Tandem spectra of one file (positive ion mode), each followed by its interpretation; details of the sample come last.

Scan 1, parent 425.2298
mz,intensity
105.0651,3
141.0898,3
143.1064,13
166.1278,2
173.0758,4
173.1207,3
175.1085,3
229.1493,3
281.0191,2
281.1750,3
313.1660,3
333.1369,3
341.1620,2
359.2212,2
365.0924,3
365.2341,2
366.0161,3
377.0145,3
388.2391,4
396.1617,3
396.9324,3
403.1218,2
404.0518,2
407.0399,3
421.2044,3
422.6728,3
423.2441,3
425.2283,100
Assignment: Ion formula C24H34NaO5+; adduct and structure open. Another ion of the same compound would help confirm this. RT = 255 s

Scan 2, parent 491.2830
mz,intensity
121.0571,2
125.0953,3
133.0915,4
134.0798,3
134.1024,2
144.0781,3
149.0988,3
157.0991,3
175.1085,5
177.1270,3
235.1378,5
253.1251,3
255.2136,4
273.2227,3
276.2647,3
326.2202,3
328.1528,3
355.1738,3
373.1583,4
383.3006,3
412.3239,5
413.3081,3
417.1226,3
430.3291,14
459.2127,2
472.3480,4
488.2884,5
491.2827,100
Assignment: Ion formula probably C22H44NaO10+. Another ion of the same compound would help confirm this. RT = 257 s

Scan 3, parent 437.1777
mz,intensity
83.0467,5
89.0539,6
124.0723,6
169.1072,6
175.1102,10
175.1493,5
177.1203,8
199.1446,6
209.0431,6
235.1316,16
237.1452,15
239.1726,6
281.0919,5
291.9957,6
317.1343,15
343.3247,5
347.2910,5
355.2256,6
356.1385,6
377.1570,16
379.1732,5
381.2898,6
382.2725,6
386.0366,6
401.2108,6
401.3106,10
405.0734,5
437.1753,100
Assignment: Ion formula probably C20H30NaO9+. RT = 257 s

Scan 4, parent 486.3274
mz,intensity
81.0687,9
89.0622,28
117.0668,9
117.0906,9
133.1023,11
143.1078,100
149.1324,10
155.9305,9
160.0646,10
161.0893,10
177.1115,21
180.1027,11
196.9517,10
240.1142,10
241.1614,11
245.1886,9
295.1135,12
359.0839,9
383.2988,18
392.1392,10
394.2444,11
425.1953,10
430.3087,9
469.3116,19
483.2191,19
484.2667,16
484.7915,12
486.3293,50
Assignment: Ion formula C22H48NO10+; adduct and structure open. This scan alone may not settle the call. RT = 258 s

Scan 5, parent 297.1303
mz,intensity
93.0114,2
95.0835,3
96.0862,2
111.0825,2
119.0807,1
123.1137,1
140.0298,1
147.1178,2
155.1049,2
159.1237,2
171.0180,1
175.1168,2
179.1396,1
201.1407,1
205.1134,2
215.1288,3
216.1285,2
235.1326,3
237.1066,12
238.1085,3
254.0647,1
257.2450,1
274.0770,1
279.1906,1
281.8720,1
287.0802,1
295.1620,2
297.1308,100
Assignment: Ion formula C13H22NaO6+; adduct and structure open. This scan alone may not settle the call. RT = 258 s

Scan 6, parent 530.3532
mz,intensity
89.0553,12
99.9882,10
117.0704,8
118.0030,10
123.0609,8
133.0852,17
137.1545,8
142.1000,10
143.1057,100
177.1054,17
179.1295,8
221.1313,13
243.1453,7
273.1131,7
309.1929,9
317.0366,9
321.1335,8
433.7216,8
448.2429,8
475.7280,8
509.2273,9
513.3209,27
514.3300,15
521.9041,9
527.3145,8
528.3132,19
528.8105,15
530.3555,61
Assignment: Ion formula C24H52NO11+; adduct and structure open. This scan alone may not settle the call. RT = 259 s

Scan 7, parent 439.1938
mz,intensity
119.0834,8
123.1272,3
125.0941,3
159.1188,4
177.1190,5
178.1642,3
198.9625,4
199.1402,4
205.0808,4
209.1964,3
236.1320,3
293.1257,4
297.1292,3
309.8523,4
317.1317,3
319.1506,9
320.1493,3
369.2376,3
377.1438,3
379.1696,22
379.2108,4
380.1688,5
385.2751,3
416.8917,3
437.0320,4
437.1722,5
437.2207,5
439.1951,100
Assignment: Ion formula probably C20H32NaO9+. RT = 261 s

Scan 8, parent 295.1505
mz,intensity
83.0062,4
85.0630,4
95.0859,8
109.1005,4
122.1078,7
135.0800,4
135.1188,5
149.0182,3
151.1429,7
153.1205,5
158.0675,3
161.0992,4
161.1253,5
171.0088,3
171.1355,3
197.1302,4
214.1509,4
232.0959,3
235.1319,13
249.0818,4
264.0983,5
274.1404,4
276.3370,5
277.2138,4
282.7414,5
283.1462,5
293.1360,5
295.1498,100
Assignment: Ion formula probably C14H24NaO5+. This scan alone may not settle the call. RT = 263 s

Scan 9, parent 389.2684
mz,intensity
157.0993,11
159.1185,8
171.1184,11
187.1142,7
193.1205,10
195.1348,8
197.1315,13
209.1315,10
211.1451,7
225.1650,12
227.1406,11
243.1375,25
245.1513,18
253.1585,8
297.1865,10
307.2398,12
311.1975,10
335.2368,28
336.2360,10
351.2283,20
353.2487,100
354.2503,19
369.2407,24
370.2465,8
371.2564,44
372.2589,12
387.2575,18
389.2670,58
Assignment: Ion formula C24H37O4+; adduct and structure open. Class: Steroids and steroid derivatives. This scan alone may not settle the call. Estimated probability 0.98. RT = 264 s.
Peak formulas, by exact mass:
- 389.2670 precursor
- 371.2564 C24H35O3+ (H2O lost)
- 353.2487 C24H33O2+ (2 H2O lost)
- 335.2368 C24H31O+ (3 H2O lost)
- 307.2398 C23H31+ (CH6O4 lost)
- 243.1375 C16H19O2+
- 209.1315 C16H17+
- 197.1315 C15H17+
Chance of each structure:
- 3,12-Diketocholanic acid, CC(CCC(=O)O)C1CCC2C3CCC4CC(=O)CCC4(C)C3CC(=O)C12C as [M+H]+: 0.30
- 1beta-Hydroxycholic acid, CC(CCC(=O)O)C1CCC2C3C(O)CC4CC(O)CC(O)C4(C)C3CC(O)C12C as [M+H-2H2O]+: 0.08
- 9(11),(5beta)-Cholenic acid-3alpha-ol-12-one, CC(CCC(=O)O)C1CCC2C3CCC4CC(O)CCC4(C)C3=CC(=O)C12C as [M+H]+: 0.06
- something else: 0.56

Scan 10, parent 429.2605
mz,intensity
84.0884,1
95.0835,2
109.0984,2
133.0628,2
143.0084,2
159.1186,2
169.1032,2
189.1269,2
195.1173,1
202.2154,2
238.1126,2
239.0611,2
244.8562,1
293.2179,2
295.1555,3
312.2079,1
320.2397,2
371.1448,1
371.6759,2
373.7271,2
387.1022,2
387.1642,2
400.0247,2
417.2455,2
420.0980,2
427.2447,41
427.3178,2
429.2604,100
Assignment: Ion formula probably C24H38NaO5+. RT = 265 s

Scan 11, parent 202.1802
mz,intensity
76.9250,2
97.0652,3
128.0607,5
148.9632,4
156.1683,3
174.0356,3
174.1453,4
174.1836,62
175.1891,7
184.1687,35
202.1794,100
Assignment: Ion formula C11H24NO2+; adduct and structure open. This scan alone may not settle the call. RT = 266 s

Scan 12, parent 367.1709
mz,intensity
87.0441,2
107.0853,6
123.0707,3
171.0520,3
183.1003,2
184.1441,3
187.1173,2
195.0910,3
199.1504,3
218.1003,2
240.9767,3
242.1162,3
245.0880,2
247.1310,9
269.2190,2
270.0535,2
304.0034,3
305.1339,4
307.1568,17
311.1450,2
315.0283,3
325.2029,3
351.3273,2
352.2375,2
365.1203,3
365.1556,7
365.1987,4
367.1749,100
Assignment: Low-mass fragments fit 107.0853 C8H11+, 87.0441 C4H7O2+. Formula: undetermined. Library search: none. RT = 267 s

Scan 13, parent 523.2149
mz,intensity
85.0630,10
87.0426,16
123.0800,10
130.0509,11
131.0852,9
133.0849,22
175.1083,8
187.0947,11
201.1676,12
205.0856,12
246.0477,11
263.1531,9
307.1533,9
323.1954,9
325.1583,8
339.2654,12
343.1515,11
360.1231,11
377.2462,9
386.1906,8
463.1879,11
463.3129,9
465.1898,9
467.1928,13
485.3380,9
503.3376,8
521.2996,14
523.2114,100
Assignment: Ion formula probably C24H36NaO11+. This scan alone may not settle the call. RT = 268 s

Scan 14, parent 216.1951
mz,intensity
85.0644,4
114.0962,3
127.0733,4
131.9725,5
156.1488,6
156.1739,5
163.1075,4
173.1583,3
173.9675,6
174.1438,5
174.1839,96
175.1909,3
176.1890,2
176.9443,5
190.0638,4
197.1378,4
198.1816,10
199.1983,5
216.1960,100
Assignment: Likely formula C12H25NO2 ([M+H]+, ion C12H26NO2+). This scan alone may not settle the call. Estimated probability 0.91. RT = 271 s.
Peak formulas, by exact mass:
- 216.1960 precursor
- 174.1839 C10H24NO+ (C2H2O lost)
- 156.1739 C10H22N+ (C2H4O2 lost)
- 85.0644 C5H9O+
Chance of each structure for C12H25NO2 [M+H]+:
- CC(=O)NCCCCCCCCCCO (in silico): 0.09
- CCCCCCCCN(CCO)C(C)=O (in silico): 0.05
- something else: 0.86

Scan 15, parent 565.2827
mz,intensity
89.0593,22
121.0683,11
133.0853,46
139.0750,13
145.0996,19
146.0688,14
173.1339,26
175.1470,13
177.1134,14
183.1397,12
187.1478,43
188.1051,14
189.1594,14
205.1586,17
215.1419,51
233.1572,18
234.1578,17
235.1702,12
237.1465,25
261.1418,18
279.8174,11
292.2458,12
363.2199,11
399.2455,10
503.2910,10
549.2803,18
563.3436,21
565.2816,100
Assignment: Ion formula probably C30H45O8S+. This scan alone may not settle the call. RT = 273 s

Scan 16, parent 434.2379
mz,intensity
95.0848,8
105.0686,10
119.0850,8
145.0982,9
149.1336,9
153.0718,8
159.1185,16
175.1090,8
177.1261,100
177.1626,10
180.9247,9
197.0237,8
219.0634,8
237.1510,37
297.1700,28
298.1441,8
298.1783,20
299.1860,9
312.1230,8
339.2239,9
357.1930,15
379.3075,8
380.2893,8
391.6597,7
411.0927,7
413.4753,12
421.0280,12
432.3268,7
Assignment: Ion formula probably C20H36NO9+. Estimated probability 0.68. RT = 275 s.
Peak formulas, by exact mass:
- 299.1860 C16H27O5+
- 298.1783 C19H24NO2+
- 297.1700 C16H25O5+
- 237.1510 C17H19N+•
- 219.0634 C12H11O4+
- 177.1626 C13H21+
- 177.1261 C12H17O+
- 119.0850 C9H11+
- 95.0848 C7H11+

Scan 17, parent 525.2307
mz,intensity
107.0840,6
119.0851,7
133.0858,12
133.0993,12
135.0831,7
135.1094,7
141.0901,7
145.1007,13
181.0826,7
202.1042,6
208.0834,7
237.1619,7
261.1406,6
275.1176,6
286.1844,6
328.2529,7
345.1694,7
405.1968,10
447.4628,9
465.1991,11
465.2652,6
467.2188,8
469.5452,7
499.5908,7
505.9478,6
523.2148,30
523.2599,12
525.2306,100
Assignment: Ion formula probably C24H38NaO11+. This scan alone may not settle the call. RT = 275 s

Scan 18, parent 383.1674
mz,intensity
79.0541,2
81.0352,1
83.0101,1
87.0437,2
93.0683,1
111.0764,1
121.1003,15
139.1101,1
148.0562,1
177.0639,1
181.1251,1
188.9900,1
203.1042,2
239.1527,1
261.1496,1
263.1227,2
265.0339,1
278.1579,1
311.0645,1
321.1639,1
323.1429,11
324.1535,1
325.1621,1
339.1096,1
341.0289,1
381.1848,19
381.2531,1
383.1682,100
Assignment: Ion formula probably C17H28NaO8+. This scan alone may not settle the call. RT = 278 s

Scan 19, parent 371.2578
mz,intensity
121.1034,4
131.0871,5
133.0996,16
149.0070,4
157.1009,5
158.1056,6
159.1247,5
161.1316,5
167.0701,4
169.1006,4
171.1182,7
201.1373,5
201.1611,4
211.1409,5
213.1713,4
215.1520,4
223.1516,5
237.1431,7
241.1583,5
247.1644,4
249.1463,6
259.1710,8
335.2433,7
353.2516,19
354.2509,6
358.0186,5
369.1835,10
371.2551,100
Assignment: Ion formula probably C24H35O3+. RT = 278 s

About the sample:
Source: Homo sapiens
MS platform: maXis impact HD
Preparation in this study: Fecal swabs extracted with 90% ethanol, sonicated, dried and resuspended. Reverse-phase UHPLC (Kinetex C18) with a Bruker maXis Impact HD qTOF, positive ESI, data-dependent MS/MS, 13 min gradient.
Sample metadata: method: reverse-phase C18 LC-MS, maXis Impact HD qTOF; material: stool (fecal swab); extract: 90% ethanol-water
Study: American Gut Phase 1 - Metabolomics
MassIVE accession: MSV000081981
